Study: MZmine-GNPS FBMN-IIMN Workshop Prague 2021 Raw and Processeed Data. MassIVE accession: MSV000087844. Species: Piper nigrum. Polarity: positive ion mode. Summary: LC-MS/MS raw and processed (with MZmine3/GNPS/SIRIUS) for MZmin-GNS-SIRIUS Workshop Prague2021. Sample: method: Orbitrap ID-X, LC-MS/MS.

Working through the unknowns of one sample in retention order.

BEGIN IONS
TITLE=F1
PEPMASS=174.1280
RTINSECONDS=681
55.9341 31
57.0697 19 C4H9+
91.0539 24 C7H7+ loss of C5H9N
106.0648 30 C7H8N+ loss of C5H8
117.0572 18 C8H7N+•
118.0648 70 C8H8N+ loss of C4H8
130.0650 17 C9H8N+ loss of C3H8
131.0725 22 C9H9N+•
132.0804 100 C9H10N+ loss of C3H6
144.0805 39 C10H10N+ loss of C2H6
145.0884 42 C10H11N+•
158.0960 21 C11H12N+ loss of CH4
159.1039 28 C11H13N+•
174.1274 31 C12H16N+ (precursor)
END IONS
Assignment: Ion C12H16N+, likely [M+H]+ of C12H15N; structure open. (p = 0.80).
Structure candidates for C12H15N [M+H]+, most likely first: 2,2,4-Trimethyl-1,2-dihydroquinoline, CC1=CC(C)(C)Nc2ccccc21 46%; 2,2,3-trimethyl-1H-quinoline, CC1=Cc2ccccc2NC1(C)C 6%; none of these 48%

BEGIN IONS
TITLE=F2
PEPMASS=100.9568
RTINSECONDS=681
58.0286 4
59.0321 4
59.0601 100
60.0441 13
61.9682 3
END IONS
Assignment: No annotation.

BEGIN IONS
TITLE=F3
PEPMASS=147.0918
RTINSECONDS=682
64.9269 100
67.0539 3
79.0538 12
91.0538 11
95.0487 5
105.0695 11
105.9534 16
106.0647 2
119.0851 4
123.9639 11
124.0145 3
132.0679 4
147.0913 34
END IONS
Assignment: Composition C9H11N2+; not identified further. A better scan would help confirm this. Some main peaks are unassigned, so the spectrum may be mixed.

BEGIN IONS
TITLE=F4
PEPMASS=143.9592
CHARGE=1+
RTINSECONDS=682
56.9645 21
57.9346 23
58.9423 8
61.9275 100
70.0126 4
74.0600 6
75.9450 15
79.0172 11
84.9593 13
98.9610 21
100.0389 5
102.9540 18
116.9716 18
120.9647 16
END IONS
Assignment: Reads as inorganic or metal-containing ion. (p = 0.80)

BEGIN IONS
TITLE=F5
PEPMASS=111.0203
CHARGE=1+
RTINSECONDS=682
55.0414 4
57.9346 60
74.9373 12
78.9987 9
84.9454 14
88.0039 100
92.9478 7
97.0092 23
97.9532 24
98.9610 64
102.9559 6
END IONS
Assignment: Reads as inorganic or metal-containing ion. (p = 0.80)

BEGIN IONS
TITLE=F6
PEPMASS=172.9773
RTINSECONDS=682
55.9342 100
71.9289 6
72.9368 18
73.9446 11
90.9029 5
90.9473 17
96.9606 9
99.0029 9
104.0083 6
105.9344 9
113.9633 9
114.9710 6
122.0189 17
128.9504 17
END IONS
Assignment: Reads as inorganic or metal-containing ion. (p = 0.80)

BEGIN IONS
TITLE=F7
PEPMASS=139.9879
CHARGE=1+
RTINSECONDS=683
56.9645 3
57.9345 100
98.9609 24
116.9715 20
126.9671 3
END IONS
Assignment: Reads as inorganic or metal-containing ion. (p = 0.80)

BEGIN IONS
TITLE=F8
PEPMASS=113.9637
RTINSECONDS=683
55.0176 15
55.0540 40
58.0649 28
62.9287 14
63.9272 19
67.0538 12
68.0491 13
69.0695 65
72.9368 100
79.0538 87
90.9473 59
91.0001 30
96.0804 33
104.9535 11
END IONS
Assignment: Unassigned.

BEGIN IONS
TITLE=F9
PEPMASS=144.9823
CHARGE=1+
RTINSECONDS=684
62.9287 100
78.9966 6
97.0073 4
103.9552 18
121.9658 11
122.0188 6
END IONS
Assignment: Reads as inorganic or metal-containing ion. (p = 0.80)

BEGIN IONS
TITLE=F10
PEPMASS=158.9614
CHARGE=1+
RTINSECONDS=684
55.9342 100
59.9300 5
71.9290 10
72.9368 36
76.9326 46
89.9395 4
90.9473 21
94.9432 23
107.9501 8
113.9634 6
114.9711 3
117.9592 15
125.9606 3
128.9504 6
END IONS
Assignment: Reads as inorganic or metal-containing ion. (p = 0.80)

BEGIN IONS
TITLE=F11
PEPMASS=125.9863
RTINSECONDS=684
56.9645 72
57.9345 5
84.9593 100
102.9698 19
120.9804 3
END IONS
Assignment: Probably not a sample metabolite as such: calcium adduct ion, CaC3H4NO2+. (p = 0.65)

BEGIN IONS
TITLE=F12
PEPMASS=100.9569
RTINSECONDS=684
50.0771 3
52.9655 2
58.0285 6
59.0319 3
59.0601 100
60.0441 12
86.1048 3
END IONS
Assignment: Unknown.

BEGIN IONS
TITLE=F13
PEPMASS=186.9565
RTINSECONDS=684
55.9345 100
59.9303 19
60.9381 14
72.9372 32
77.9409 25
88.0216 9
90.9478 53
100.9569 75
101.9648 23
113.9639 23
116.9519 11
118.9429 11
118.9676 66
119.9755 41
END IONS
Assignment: Reads as inorganic or metal-containing ion. (p = 0.80)

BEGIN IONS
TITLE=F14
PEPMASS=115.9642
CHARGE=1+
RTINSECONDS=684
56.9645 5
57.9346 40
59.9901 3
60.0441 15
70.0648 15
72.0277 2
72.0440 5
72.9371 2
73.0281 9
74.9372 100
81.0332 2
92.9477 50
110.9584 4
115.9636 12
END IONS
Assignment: Probably not a sample metabolite as such: nickel adduct ion, NiC2H4NO+. (p = 0.86)

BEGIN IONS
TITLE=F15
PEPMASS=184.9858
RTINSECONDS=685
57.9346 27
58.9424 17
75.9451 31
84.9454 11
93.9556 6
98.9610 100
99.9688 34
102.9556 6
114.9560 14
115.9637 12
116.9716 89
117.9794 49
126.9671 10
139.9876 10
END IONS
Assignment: Reads as inorganic or metal-containing ion. (p = 0.80)

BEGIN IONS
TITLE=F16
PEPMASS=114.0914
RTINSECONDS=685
55.0177 13 C3H3O+ loss of C3H9N
55.0541 34 C4H7+ loss of C2H5NO
58.0649 15 C3H8N+ loss of C3H4O
63.9272 14
67.0540 11 C5H7+ loss of CH5NO
68.0492 13 C4H6N+ loss of C2H6O
69.0696 53 C5H9+ loss of CH3NO
72.9368 77
79.0539 65 C6H7+ loss of H2O + NH3
90.9474 34
91.0002 22
96.0805 27 C6H10N+ loss of H2O
104.9536 13
114.0911 100 C6H12NO+ (precursor)
END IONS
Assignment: Ion C6H12NO+, likely [M+H]+ of C6H11NO; structure open. (p = 0.79).
Structure candidates, most likely first: Caprolactam, OC1=NCCCCC1 as [M+H]+ 12%; Aminocaproic acid, NCCCCCC(=O)O as [M+H-H2O]+ 4%; Leucine, CC(C)CC(N)C(=O)O as [M+H-H2O]+ 4%; 3-iminohexan-2-one, CCCC(=N)C(C)=O as [M+H]+ 3%; none of these 77%

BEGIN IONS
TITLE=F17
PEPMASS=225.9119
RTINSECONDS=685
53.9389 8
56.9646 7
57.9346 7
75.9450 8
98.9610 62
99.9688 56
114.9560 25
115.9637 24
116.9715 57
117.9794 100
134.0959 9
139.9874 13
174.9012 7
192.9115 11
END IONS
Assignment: Reads as inorganic or metal-containing ion. (p = 0.80)

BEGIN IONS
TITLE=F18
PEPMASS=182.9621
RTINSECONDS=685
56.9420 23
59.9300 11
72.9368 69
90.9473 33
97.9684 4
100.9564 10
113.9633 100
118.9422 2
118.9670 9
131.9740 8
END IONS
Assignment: Reads as inorganic or metal-containing ion. (p = 0.80)

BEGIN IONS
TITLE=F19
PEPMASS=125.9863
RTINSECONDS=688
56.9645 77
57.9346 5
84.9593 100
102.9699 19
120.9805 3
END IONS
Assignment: Probably not a sample metabolite as such: calcium adduct ion, CaC3H4NO2+. (p = 0.65)

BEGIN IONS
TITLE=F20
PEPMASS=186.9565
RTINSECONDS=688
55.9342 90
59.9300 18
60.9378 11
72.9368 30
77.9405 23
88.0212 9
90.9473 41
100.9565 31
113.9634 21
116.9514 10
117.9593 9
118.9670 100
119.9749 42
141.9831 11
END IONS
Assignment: Reads as inorganic or metal-containing ion. (p = 0.80)

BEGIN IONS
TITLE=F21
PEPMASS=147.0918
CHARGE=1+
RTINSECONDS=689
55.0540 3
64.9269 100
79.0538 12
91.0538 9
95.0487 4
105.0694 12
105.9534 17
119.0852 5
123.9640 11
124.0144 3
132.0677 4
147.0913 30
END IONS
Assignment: Tentative composition C9H11N2+. This spectrum alone may not be enough to confirm it. Some main peaks are unassigned, so the spectrum may be mixed.

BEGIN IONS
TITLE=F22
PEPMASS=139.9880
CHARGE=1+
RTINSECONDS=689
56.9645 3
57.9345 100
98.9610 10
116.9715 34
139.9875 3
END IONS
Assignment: Reads as inorganic or metal-containing ion. (p = 0.80)

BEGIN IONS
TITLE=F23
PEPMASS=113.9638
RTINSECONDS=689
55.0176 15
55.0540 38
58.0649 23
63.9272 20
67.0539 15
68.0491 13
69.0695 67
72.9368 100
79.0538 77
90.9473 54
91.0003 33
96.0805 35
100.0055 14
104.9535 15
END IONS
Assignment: Unassigned.

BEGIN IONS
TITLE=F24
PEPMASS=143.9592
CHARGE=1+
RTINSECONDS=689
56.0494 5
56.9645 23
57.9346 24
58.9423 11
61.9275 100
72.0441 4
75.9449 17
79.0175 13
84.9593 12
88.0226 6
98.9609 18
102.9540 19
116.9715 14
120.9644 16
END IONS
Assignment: Reads as inorganic or metal-containing ion. (p = 0.80)

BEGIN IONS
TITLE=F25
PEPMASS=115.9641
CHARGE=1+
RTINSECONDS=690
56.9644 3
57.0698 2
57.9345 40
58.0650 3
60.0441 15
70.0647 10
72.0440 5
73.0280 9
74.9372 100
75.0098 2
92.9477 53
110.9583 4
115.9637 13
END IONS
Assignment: Probably not a sample metabolite as such: nickel adduct ion, NiC2H4NO+. (p = 0.86)

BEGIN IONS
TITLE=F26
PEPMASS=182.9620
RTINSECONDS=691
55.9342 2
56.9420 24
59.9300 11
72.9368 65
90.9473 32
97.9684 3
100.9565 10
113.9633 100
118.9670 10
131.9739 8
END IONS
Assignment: Reads as inorganic or metal-containing ion. (p = 0.80)

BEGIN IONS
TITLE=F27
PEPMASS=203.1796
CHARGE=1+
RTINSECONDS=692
55.0540 36 C4H7+
55.9341 68
67.0539 28 C5H7+
69.0695 27 C5H9+
72.9368 58
81.0696 49 C6H9+
90.9474 56
93.0695 50 C7H9+
95.0850 34 C7H11+
107.0852 46 C8H11+ loss of C7H12
109.1009 30 C8H13+ loss of C7H10
113.9633 100
121.1009 23 C9H13+ loss of C6H10
128.9503 28
END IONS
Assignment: Composition C15H23+; not identified further. (p = 1.00)

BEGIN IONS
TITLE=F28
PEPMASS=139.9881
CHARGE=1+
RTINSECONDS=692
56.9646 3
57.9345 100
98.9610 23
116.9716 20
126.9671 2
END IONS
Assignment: Reads as inorganic or metal-containing ion. (p = 0.80)

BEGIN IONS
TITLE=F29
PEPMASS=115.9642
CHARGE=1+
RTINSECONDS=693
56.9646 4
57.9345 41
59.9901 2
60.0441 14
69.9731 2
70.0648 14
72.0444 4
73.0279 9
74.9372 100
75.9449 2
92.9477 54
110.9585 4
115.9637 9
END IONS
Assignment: Probably not a sample metabolite as such: nickel adduct ion, NiC2H4NO+. (p = 0.86)
